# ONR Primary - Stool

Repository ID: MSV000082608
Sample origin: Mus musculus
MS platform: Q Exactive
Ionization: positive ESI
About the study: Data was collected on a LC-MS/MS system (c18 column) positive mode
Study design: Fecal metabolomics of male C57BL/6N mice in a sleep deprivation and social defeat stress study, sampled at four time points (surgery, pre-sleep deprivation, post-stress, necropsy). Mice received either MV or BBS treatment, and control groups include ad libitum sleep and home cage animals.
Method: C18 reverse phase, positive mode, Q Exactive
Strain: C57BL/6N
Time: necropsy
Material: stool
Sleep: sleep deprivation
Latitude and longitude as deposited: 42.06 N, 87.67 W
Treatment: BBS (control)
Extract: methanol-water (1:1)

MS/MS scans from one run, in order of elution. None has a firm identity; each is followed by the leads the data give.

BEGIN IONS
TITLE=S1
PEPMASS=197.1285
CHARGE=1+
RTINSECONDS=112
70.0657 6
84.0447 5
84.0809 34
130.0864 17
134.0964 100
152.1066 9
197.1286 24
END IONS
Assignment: [M+H]+ of C10H16N2O2, probably alpha-Amino-1H-pyrrole-1-hexanoic acid, NC(CCCCn1cccc1)C(=O)O. Class: Carboxylic acids and derivatives.
Fragment ions: 70.0657 C4H8N+; 84.0447 C4H6NO+; 84.0809 C5H10N+; 130.0864 C6H12NO2+ (piece *CCCCC(N)C(=O)O); 134.0964 C9H12N+; 152.1066 C9H14NO+; 197.1286 C10H17N2O2+ precursor
Possible structures for C10H16N2O2 [M+H]+ (probability): 0.70 alpha-Amino-1H-pyrrole-1-hexanoic acid, NC(CCCCn1cccc1)C(=O)O; 0.30 something else

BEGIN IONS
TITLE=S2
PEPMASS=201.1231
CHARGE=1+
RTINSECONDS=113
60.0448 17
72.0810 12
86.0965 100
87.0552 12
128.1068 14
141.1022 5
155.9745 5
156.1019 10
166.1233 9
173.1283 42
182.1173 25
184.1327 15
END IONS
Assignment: Likely formula C9H16N2O3 ([M+H]+, ion C9H17N2O3+).
Fragment ions: 60.0448 C2H6NO+; 72.0810 C4H10N+; 86.0965 C5H12N+; 87.0552 C3H7N2O+; 128.1068 C7H14NO+; 141.1022 C7H13N2O+; 156.1019 C8H14NO2+; 173.1283 C8H17N2O2+
Possible structures for C9H16N2O3 [M+H]+ (probability): 0.29 Cyclo-(Ile-Ser), CCC(C)C1NC(=O)C(CO)NC1=O; 0.19 CC(C)CC1N=C(O)C(CO)N=C1O; 0.52 something else

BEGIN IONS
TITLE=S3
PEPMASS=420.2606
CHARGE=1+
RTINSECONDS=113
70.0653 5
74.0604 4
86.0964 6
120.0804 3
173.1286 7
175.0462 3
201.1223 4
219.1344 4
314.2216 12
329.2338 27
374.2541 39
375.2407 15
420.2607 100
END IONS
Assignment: Neutral losses: CH3NO to 375.2407, CH2O2 to 374.2541. By mass alone: 173.1286 C8H17N2O2+, 120.0804 C8H10N+, 86.0964 C5H12N+, 74.0604 C3H8NO+, 70.0653 C4H8N+. Formula candidates: C21H34N5O4+ 0.43.

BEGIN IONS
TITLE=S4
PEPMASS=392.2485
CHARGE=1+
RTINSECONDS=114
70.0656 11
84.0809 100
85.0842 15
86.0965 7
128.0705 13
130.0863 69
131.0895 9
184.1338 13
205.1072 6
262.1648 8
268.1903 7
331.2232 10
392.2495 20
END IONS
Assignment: By mass alone: 130.0863 C6H12NO2+, 128.0705 C6H10NO2+, 86.0965 C5H12N+, 84.0809 C5H10N+, 70.0656 C4H8N+.

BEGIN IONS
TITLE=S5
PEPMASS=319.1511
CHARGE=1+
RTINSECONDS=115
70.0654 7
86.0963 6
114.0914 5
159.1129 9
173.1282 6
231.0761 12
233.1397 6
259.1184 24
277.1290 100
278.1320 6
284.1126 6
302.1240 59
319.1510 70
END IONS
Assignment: Best ion formula, uncertain: C14H19N6O3+.
Fragment ions: 70.0654 C4H8N+; 86.0963 C5H12N+; 114.0914 C6H12NO+; 159.1129 C7H15N2O2+; 231.0761 C12H11N2O3+; 233.1397 C12H17N4O+; 259.1184 C13H15N4O2+; 277.1290 C13H17N4O3+; 302.1240 C14H16N5O3+; 319.1510 C14H19N6O3+ precursor

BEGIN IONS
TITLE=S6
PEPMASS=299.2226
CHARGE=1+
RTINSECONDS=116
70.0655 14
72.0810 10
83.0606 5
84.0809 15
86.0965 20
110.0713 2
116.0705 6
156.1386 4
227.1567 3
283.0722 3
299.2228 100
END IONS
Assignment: Formula candidates: C18H27N4+ 0.81. The first would be C18H26N4 as [M+H]+. If C18H27N4+: main product ions: 110.0713 C5H8N3+, 86.0965 C5H12N+, 84.0809 C5H10N+, 83.0606 C4H7N2+, 72.0810 C4H10N+, 70.0655 C4H8N+.

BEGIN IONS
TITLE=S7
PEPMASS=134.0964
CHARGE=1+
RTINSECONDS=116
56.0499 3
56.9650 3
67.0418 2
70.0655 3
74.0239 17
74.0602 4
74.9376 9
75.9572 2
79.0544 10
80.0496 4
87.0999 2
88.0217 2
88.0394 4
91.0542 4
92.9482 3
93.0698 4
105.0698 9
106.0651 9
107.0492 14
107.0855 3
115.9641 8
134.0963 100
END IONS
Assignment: Composition C9H12N+; not identified further. A better scan would help confirm this.

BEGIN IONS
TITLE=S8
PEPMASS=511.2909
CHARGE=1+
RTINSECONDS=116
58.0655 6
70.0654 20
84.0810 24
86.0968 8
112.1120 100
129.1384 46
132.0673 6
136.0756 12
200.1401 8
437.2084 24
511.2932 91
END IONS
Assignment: By mass alone: 136.0756 C8H10NO+, 129.1384 C7H17N2+, 112.1120 C7H14N+, 86.0968 C5H12N+, 84.0810 C5H10N+, 70.0654 C4H8N+, 58.0655 C3H8N+. Formula candidates: C28H39N4O5+ 0.19.
